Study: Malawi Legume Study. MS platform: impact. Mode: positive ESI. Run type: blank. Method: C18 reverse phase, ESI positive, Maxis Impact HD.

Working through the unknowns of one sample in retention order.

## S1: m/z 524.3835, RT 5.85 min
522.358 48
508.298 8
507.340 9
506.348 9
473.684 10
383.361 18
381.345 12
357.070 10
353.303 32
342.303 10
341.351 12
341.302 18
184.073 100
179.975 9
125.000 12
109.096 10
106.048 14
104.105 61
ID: No formula scored well. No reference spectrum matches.

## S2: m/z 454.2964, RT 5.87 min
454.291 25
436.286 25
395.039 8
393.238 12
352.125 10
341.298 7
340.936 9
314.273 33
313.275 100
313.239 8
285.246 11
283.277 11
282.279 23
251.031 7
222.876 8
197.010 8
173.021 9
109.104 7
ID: Probably LPE 16:0, C21H44NO7P, as [M+H]+. This scan alone may not settle the call.
Peak formulas, by exact mass: 454.291 C21H45NO7P+ (precursor); 393.238 C19H38O6P+ (loss of C2H7NO); 313.275 C19H37O3+ (loss of C2H8NO4P); 313.239 C18H33O4+ (loss of C3H12NO3P); 282.279 C18H36NO+ (loss of C3H9O6P); 173.021 C3H10O6P+

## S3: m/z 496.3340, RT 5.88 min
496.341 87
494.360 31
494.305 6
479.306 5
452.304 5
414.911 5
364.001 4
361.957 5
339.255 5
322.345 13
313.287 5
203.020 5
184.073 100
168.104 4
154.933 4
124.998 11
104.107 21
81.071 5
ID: Low-mass fragments fit 104.107 C5H14NO+, 81.071 C6H9+. No formula scored well. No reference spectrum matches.

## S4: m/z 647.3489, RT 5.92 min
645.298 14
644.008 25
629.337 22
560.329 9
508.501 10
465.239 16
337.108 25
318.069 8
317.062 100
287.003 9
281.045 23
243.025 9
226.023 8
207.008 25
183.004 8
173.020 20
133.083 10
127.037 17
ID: Mass differences fit H2O to 629.337. No formula scored well. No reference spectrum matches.

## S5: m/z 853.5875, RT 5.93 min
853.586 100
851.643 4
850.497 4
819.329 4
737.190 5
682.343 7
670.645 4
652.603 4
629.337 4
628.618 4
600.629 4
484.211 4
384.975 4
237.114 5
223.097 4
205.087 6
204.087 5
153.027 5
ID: Ion formula C42H86NaO15+; adduct and structure open. Another ion of the same compound would help confirm this.

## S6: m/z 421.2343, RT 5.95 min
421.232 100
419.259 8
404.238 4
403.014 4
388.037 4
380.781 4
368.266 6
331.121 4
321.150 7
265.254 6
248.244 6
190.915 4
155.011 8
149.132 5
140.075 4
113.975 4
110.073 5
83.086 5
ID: Ion formula C18H39NaO7P+; adduct and structure open. This scan alone may not settle the call.

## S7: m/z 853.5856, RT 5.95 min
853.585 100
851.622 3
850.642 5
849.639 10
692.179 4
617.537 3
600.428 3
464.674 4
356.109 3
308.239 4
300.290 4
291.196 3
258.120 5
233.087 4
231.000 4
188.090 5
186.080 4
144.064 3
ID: Ion formula C42H86NaO15+; adduct and structure open. Another ion of the same compound would help confirm this.

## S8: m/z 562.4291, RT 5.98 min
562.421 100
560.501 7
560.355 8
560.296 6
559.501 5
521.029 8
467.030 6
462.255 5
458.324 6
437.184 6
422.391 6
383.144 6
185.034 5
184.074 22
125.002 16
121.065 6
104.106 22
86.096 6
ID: Low-mass fragments fit 104.106 C5H14NO+, 86.096 C5H12N+. No formula scored well. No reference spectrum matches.

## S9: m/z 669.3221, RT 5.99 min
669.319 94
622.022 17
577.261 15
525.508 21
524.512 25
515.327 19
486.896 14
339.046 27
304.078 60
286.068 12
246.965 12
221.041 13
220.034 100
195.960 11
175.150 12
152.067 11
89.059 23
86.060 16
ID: Low-mass fragments fit 89.059 C4H9O2+, 86.060 C4H8NO+. No formula scored well. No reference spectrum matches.

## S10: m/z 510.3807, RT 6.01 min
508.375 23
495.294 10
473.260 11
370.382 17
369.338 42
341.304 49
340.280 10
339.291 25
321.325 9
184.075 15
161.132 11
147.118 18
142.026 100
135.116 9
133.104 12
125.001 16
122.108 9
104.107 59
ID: Low-mass fragments fit 147.118 C11H15+, 104.107 C5H14NO+. No formula scored well. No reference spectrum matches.

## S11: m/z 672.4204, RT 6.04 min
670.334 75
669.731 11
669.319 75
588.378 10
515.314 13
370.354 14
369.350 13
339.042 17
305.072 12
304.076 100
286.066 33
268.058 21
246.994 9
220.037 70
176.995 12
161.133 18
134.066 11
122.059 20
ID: Low-mass fragments fit 161.133 C12H17+. No formula scored well. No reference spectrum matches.

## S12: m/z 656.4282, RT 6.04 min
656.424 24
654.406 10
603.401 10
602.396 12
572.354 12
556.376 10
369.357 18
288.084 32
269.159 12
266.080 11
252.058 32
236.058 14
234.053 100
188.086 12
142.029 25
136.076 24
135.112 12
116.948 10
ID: Mass differences fit 3 H2O to 602.396. Low-mass fragments fit 135.112 C5H15N2O2+. No formula scored well. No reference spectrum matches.

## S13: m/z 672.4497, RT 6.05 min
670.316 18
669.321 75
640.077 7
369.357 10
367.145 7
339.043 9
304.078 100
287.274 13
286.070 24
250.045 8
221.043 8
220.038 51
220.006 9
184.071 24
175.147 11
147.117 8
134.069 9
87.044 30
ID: Low-mass fragments fit 147.117 C11H15+, 87.044 C4H7O2+. No formula scored well. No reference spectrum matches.

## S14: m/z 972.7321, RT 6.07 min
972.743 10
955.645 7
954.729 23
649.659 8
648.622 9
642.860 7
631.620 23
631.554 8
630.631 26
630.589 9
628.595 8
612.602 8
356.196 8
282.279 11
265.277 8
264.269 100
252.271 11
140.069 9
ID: Probably Hex2Cer 42:2;O2, C54H101NO13, as [M+H]+.
Peak formulas, by exact mass: 972.743 C54H102NO13+ (precursor); 954.729 C54H100NO12+ (loss of H2O); 282.279 C18H36NO+; 264.269 C18H34N+; 252.271 C17H34N+

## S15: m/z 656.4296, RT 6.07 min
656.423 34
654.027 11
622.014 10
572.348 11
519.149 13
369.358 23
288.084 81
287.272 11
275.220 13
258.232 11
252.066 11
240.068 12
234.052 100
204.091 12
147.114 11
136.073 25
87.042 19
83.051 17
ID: No formula scored well. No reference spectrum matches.
